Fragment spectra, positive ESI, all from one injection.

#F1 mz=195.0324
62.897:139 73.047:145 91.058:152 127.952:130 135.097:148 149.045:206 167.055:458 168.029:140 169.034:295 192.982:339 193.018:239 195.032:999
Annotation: Likely siloxane background ion. tR 0.3 min.

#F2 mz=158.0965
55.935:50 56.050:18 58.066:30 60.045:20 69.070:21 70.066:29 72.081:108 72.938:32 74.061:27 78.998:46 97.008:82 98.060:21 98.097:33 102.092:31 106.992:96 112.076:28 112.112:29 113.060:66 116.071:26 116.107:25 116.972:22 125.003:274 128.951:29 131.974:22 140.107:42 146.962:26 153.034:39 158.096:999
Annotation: Tentative composition C11H12N+. May be an in-source fragment. tR 0.3 min.

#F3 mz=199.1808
56.050:247[C3H6N+ loss of C8H17NO] 58.066:170[C3H8N+ loss of C8H15NO] 69.071:93[C5H9+ loss of C6H14N2O] 70.066:223[C4H8N+ loss of C7H15NO] 72.045:90[C3H6NO+ loss of C8H17N] 72.081:160[C4H10N+ loss of C7H13NO] 73.077:114[C3H9N2+ loss of C8H14O] 74.097:753[C4H12N+ loss of C7H11NO] 83.061:117[C4H7N2+ loss of C7H16O] 83.086:111[C6H11+ loss of C5H12N2O] 84.081:142[C5H10N+ loss of C6H13NO] 86.061:116[C4H8NO+ loss of C7H15N] 86.097:100[C5H12N+ loss of C6H11NO] 96.081:88[C6H10N+ loss of C5H13NO] 97.077:119[C5H9N2+ loss of C6H14O] 98.097:138[C6H12N+ loss of C5H11NO] 99.092:88[C5H11N2+ loss of C6H12O] 100.076:401[C5H10NO+ loss of C6H13N] 111.092:116[C6H11N2+ loss of C5H12O] 112.076:89[C6H10NO+ loss of C5H13N] 113.071:96[C5H9N2O+ loss of C6H14] 114.092:92[C6H12NO+ loss of C5H11N] 125.107:90[C7H13N2+ loss of C4H10O] 126.091:89[C7H12NO+ loss of C4H11N] 127.086:88[C6H11N2O+ loss of C5H12] 140.107:133[C8H14NO+ loss of C3H9N] 181.133:200 199.180:999[C11H23N2O+ precursor]
Annotation: Tentative composition C11H23N2O+. tR 0.3 min.

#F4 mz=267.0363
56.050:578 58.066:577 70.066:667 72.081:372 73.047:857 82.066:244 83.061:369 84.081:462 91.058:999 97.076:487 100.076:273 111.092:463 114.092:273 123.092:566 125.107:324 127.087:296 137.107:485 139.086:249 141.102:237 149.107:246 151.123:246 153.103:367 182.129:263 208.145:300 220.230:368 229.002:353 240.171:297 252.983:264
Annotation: Low-mass fragments fit 127.087 C6H11N2O+, 114.092 C6H12NO+, 111.092 C6H11N2+, 100.076 C5H10NO+, 97.076 C5H9N2+, 84.081 C5H10N+, 83.061 C4H7N2+, 82.066 C5H8N+, 72.081 C4H10N+, 58.066 C3H8N+, 56.050 C3H6N+. Often a marker: 84.081 (lysine or pipecolate immonium); isomers are possible. tR 0.3 min.

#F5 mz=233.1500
56.050:101[C3H6N+ loss of C7H15NO4] 57.034:34 58.066:46[C3H8N+ loss of C7H13NO4] 71.932:23 74.061:999[C3H8NO+ loss of C7H13NO3] 82.066:27 84.045:28 86.097:154[C5H12N+ loss of C5H9NO4] 90.948:26 117.088:25 123.092:41[C7H11N2+ loss of C3H10O4] 129.103:34 132.102:214[C6H14NO2+ loss of C4H7NO2] 187.144:109[C9H19N2O2+ loss of CH2O2] 194.943:45 206.166:35 208.960:65 215.139:34 224.938:22 233.147:109[C10H21N2O4+ precursor]
Annotation: C10H21N2O4+; most likely C10H20N2O4 as [M+H]+. No structure assigned. Class: Carboxylic acids and derivatives. tR 0.3 min.
Candidates for C10H20N2O4 [M+H]+, with the chance of each: 0.30 Threonylleucine, CC(C)CC(NC(=O)C(N)C(C)O)C(=O)O | 0.10 Thr-Ile, CCC(C)C(NC(=O)C(N)C(C)O)C(=O)O | 0.60 none of these

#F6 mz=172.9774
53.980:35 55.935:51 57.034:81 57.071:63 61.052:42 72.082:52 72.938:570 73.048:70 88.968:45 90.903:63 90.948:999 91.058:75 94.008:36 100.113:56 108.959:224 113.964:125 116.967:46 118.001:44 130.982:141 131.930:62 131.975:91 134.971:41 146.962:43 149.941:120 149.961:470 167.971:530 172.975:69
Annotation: Likely inorganic or metal-containing ion. tR 0.4 min.

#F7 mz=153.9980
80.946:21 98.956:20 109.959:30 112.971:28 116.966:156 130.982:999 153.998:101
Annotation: Likely inorganic or metal-containing ion. tR 0.4 min.

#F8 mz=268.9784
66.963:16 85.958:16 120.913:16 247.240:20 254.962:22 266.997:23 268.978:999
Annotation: Likely inorganic or metal-containing ion. tR 0.6 min.

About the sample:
Sample origin: Stanieria cyanosphaera SAG 33.87
Acquired on: Q Exactive HF
Method: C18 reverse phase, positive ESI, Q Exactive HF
Extract: solid-phase extraction of supernatant
Material: culture supernatant (SPE)
Study: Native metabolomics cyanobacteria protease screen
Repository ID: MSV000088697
